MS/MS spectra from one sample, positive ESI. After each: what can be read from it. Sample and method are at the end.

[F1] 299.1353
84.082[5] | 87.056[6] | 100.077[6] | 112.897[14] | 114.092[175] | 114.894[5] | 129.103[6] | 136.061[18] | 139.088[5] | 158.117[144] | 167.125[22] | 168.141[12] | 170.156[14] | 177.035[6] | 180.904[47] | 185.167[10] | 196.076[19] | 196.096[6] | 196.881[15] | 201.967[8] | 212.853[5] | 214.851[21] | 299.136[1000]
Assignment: Neutral losses: C2H8NO4P to 158.117. Formula: undetermined. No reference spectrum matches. RT = 0.4 min

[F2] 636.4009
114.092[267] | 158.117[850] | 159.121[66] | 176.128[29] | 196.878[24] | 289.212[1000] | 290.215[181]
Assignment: Tentative formulas, best first: C35H59NO7P+ (score 0.34, explains 86%). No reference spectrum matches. RT = 0.4 min

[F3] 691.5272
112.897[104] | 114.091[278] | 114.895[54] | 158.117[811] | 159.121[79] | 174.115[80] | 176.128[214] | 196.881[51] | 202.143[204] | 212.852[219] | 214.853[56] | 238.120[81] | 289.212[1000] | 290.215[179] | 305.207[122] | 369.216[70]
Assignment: Likely inorganic or metal-containing ion. A better scan would help confirm this. (p = 0.65). RT = 0.3 min

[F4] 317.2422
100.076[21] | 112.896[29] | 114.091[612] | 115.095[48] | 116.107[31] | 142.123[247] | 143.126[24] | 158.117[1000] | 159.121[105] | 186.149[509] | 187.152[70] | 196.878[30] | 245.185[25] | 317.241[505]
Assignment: Tentative formulas, best first: C16H33N2O4+ (score 0.59, explains 74%). Top candidate: [M+H]+ of C16H32N2O4. If C16H33N2O4+: peaks explained: 186.149 C10H20NO2+, 158.117 C8H16NO2+, 142.123 C8H16NO+, 114.091 C6H12NO+. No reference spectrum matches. RT = 0.3 min

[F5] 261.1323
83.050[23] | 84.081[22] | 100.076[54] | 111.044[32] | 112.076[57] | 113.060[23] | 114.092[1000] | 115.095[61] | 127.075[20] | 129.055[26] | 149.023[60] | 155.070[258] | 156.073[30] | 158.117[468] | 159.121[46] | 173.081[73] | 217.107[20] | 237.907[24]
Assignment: Tentative composition C12H21O6+. A better scan would help confirm this. Some main peaks are unassigned, so the spectrum may be mixed. RT = 0.3 min

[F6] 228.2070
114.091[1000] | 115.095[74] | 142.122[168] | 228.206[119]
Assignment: Tentative composition C12H26N3O+. (p = 0.68). RT = 0.4 min.
Assigned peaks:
  114.091: C6H12NO+ loss of C6H14N2
  142.122: C8H16NO+ loss of C4H10N2
  228.206: precursor

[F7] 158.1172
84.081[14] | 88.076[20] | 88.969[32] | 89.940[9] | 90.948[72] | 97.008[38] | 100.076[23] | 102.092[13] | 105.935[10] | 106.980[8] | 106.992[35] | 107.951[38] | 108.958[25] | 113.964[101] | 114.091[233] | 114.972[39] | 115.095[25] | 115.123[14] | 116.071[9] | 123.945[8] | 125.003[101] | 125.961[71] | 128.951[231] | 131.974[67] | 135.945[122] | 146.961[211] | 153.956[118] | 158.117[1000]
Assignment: Ion formula C8H16NO2+; adduct and structure open. A better scan would help confirm this. RT = 0.3 min

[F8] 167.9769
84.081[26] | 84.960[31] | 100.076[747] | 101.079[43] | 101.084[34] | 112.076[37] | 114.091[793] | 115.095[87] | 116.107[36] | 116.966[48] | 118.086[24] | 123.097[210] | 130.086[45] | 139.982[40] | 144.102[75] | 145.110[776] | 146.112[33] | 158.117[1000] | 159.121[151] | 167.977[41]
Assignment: Likely inorganic or metal-containing ion. A better scan would help confirm this. (p = 0.78). RT = 0.3 min

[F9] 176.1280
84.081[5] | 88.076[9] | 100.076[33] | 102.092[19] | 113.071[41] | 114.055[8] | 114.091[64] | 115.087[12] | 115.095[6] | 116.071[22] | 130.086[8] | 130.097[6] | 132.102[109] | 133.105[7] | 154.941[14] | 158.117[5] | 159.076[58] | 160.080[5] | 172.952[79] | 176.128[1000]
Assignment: C8H18NO3+; most likely C8H17NO3 as [M+H]+. No structure assigned. (p = 0.78). RT = 0.3 min.
Assigned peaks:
  84.081: C5H10N+ loss of C3H8O3
  88.076: C4H10NO+ loss of C4H8O2
  100.076: C5H10NO+ loss of C3H8O2
  102.092: C5H12NO+ loss of C3H6O2
  114.055: C5H8NO2+ loss of C3H10O
  114.091: C6H12NO+ loss of C2H6O2
  116.071: C5H10NO2+ loss of C3H8O
  130.086: C6H12NO2+ loss of C2H6O
  132.102: C6H14NO2+ loss of C2H4O
  158.117: C8H16NO2+ loss of H2O
  176.128: precursor
Structure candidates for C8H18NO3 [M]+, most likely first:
  2-[4-(2-hydroxyethyl)morpholin-4-ium-4-yl]ethanol, OCC[N+]1(CCO)CCOCC1 (10%)
  not listed (90%)

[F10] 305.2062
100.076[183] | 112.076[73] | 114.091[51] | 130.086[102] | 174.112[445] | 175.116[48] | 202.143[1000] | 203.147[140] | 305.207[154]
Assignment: Tentative formulas, best first: C14H29N2O5+ (score 0.57, explains 83%). Top candidate: [M+H]+ of C14H28N2O5. If C14H29N2O5+: peaks explained: 202.143 C10H20NO3+, 174.112 C8H16NO3+, 130.086 C6H12NO2+, 114.091 C6H12NO+, 112.076 C6H10NO+, 100.076 C5H10NO+. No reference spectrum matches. RT = 0.3 min

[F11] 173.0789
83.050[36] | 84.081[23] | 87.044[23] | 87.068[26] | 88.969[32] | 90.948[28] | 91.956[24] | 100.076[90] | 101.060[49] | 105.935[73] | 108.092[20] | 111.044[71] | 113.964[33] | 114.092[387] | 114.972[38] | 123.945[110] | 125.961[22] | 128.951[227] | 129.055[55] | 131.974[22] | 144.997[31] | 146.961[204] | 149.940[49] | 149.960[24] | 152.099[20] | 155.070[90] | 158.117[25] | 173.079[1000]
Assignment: Formula: undetermined. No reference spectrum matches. RT = 0.4 min

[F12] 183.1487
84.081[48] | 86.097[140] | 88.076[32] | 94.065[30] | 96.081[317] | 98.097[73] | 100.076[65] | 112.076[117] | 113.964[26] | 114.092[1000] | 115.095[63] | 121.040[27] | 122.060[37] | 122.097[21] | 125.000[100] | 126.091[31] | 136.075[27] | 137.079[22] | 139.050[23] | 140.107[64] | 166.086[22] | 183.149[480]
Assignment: C10H19N2O+; most likely C10H18N2O as [M+H]+. No structure assigned. A better scan would help confirm this. (p = 0.73). RT = 0.3 min.
Assigned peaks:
  84.081: C5H10N+ loss of C5H9NO
  86.097: C5H12N+ loss of C5H7NO
  96.081: C6H10N+ loss of C4H9NO
  98.097: C6H12N+ loss of C4H7NO
  100.076: C5H10NO+ loss of C5H9N
  112.076: C6H10NO+ loss of C4H9N
  114.092: C6H12NO+ loss of C4H7N
  140.107: C8H14NO+ loss of C2H5N
  183.149: precursor

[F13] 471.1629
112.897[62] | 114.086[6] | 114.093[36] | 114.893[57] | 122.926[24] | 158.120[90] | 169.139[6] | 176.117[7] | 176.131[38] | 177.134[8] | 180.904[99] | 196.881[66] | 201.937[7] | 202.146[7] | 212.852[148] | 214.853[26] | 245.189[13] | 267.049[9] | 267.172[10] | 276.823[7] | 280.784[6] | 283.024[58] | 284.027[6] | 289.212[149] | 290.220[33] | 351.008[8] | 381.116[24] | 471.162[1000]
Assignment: Ion formula C20H32KO10+; adduct and structure open. Another ion of the same compound would help confirm this. RT = 0.3 min

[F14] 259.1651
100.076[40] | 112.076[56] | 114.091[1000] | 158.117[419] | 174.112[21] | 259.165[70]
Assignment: C12H23N2O4+; most likely C12H22N2O4 as [M+H]+. No structure assigned. (p = 0.78). RT = 0.4 min.
Assigned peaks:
  112.076: C6H10NO+ loss of C6H13NO3
  114.091: C6H12NO+ loss of C6H11NO3
  158.117: C8H16NO2+ loss of C4H7NO2
  259.165: precursor

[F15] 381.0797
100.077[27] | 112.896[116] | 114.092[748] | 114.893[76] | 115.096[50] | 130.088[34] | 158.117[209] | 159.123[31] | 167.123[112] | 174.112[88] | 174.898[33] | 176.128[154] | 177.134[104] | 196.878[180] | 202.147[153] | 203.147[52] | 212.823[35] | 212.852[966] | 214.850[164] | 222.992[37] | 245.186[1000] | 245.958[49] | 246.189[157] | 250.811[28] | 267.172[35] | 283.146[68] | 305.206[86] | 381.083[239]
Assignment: Likely inorganic or metal-containing ion. A better scan would help confirm this. (p = 0.76). RT = 0.3 min

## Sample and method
Source: Homo sapiens
Acquired on: Q Exactive
Preparation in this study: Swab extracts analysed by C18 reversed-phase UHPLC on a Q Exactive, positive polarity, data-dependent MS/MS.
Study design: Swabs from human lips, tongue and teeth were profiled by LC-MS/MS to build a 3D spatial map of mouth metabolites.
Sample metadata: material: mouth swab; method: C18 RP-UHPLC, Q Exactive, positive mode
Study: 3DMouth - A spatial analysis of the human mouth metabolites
Keywords: Human, Swab, Mouth, Teeth
Accession: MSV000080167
